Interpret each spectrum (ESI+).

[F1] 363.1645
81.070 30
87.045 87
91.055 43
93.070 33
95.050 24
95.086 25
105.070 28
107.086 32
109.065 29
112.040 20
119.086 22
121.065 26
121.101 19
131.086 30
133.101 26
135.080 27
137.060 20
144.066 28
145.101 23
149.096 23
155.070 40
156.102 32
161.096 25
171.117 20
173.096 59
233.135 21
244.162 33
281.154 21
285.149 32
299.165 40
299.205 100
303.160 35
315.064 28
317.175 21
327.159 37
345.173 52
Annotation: Ion C16H27O9+, likely [M+H]+ of C16H26O9; structure open. Observed at 6.1 min.
Annotated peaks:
  81.070 C6H9+
  87.045 C4H7O2+
  91.055 C7H7+
  93.070 C7H9+
  95.050 C6H7O+
  95.086 C7H11+
  105.070 C8H9+
  107.086 C8H11+
  109.065 C7H9O+
  119.086 C9H11+
  121.065 C8H9O+
  137.060 C8H9O2+
  155.070 C8H11O3+
  161.096 C11H13O+
  171.117 C13H15+
  173.096 C12H13O+
Structure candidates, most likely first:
  CC(O)CC(=O)OC(C)CC(=O)OC(C)CC(=O)OC(C)CC(=O)O as [M+H]+ 26%
  CC(O)CC(=O)OCC(OC(=O)CC(C)O)C(CO)OC(=O)CC(C)O as [M+H-H2O]+ 4%
  CC(O)CC(=O)OCC(O)C(COC(=O)CC(C)O)OC(=O)CC(C)O as [M+H-H2O]+ 4%
  not listed 66%

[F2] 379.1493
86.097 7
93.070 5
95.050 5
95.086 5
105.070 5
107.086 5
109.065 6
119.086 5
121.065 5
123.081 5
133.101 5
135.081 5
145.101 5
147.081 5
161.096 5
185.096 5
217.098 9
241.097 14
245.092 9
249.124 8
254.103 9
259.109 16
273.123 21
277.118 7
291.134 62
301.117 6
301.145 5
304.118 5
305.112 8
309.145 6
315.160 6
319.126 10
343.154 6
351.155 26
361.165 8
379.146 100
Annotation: Mass differences fit CO to 351.155, C6H10O5 to 217.098. Low-mass fragments fit 123.081 C8H11O+, 121.065 C8H9O+, 119.086 C9H11+, 109.065 C7H9O+, 107.086 C8H11+, 105.070 C8H9+, 95.086 C7H11+, 95.050 C6H7O+. Tentative formulas, best first: C18H23N2O7+ (65% of fragment height). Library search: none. Observed at 6.1 min.

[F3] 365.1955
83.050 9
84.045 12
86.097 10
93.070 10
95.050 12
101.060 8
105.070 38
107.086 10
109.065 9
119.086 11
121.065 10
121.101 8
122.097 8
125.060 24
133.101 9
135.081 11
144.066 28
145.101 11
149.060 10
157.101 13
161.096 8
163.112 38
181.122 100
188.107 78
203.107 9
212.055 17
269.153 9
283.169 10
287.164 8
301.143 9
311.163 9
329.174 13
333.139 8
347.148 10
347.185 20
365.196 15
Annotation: Mass differences fit H2O to 347.185, 2 H2O to 329.174. Low-mass fragments fit 163.112 C11H15O+, 157.101 C12H13+, 144.066 C6H10NO3+, 125.060 C7H9O2+, 122.097 C8H12N+, 121.065 C8H9O+, 119.086 C9H11+, 109.065 C7H9O+, 107.086 C8H11+, 105.070 C8H9+, 101.060 C5H9O2+, 95.050 C6H7O+, 93.070 C7H9+. Formula: undetermined. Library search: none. Observed at 6.1 min.

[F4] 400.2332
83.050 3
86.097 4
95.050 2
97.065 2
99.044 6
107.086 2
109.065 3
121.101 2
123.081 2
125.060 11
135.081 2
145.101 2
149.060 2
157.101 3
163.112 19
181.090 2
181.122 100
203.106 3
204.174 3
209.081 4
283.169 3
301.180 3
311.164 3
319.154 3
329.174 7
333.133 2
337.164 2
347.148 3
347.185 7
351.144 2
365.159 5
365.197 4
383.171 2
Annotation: Ion C20H34NO7+, likely [M+NH4]+ of C20H30O7; structure open. A better scan would help confirm this. Observed at 6.1 min.
Annotated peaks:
  99.044 C5H7O2+
  125.060 C7H9O2+
  163.112 C11H15O+
  181.122 C11H17O2+
  347.185 C20H27O5+

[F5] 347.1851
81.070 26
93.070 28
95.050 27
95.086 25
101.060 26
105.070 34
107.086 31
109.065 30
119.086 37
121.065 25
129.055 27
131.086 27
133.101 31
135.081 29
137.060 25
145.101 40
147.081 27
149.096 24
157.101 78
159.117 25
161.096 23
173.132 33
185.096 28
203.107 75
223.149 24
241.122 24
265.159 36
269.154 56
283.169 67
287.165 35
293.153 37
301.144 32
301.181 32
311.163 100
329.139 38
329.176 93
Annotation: Mass differences fit H2O to 329.176, 2 H2O to 311.163, 3 H2O to 293.153, CH2O2 + H2O to 283.169. Tentative formulas, best first: C20H27O5+ (88% of fragment height). Under C20H27O5+: assigned ions: 329.176 C20H25O4+, 311.163 C20H23O3+, 301.181 C19H25O3+, 301.144 C18H21O4+, 293.153 C20H21O2+, 287.165 C18H23O3+, 283.169 C19H23O2+, 269.154 C18H21O2+, 265.159 C19H21O+, 241.122 C16H17O2+, 223.149 C17H19+, 203.107 C13H15O2+, 185.096 C13H13O+, 173.132 C13H17+, 161.096 C11H13O+, 159.117 C12H15+, 157.101 C12H13+, 147.081 C10H11O+, 137.060 C8H9O2+, 129.055 C6H9O3+, 121.065 C8H9O+, 119.086 C9H11+, 109.065 C7H9O+, 107.086 C8H11+, 105.070 C8H9+, 101.060 C5H9O2+, 95.086 C7H11+, 95.050 C6H7O+, 93.070 C7H9+, 81.070 C6H9+. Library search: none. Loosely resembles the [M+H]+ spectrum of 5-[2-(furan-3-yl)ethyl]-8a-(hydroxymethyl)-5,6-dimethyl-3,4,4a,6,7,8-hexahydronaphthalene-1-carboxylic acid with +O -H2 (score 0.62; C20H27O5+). Observed at 6.2 min.

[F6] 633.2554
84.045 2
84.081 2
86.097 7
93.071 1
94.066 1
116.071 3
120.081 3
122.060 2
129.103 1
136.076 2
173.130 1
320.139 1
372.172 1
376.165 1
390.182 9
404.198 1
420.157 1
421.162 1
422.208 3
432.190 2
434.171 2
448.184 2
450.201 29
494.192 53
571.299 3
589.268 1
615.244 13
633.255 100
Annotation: Best ion formula, uncertain: C33H37N4O9+. Observed at 6.2 min.
Annotated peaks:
  86.097 C5H12N+
  116.071 C5H10NO2+
  120.081 C8H10N+
  136.076 C8H10NO+
  390.182 C23H24N3O3+
  422.208 C24H28N3O4+
  450.201 C22H30N2O8+•
  494.192 C26H28N3O7+
  615.244 C33H35N4O8+
  633.255 C33H37N4O9+ (precursor)

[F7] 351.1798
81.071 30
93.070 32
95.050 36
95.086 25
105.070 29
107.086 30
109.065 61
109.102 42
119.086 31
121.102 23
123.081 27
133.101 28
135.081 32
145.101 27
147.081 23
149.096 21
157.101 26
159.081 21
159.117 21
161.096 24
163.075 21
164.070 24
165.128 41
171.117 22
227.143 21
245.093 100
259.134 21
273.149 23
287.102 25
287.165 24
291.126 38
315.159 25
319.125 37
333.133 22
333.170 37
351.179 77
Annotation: Ion C19H27O6+, likely [M+H]+ of C19H26O6; structure open. Observed at 6.2 min.
Annotated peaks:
  81.071 C6H9+
  93.070 C7H9+
  95.050 C6H7O+
  95.086 C7H11+
  105.070 C8H9+
  107.086 C8H11+
  109.065 C7H9O+
  109.102 C8H13+
  119.086 C9H11+
  123.081 C8H11O+
  147.081 C10H11O+
  157.101 C12H13+
  159.081 C11H11O+
  159.117 C12H15+
  161.096 C11H13O+
  163.075 C10H11O2+
  165.128 C11H17O+
  171.117 C13H15+
  227.143 C16H19O+
  259.134 C16H19O3+
  273.149 C17H21O3+
  287.165 C18H23O3+
  315.159 C19H23O4+
  333.170 C19H25O5+
  351.179 C19H27O6+ (precursor)

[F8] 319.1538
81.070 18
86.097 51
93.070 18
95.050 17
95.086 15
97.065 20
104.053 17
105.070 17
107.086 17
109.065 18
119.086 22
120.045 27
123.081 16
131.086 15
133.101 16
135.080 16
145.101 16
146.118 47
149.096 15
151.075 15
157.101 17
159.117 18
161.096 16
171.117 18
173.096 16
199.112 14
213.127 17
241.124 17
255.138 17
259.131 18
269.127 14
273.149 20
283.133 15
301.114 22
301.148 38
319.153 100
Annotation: Mass differences fit CH2O2 to 273.149, CH2O2 + H2O to 255.138, C6H10O4 to 173.096, C6H10O5 to 157.101. Low-mass fragments fit 171.117 C13H15+, 159.117 C12H15+, 157.101 C12H13+, 151.075 C9H11O2+, 146.118 C7H16NO2+, 123.081 C8H11O+, 119.086 C9H11+, 109.065 C7H9O+, 107.086 C8H11+, 105.070 C8H9+, 97.065 C6H9O+, 95.086 C7H11+, 95.050 C6H7O+, 93.070 C7H9+. Formula: undetermined. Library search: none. Observed at 6.2 min.

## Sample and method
Source given for the study: environmental samples
Mass spectrometer: Q Exactive
Sample metadata: method: IODA acquisition, positive mode; material: seawater dissolved organic matter
Project: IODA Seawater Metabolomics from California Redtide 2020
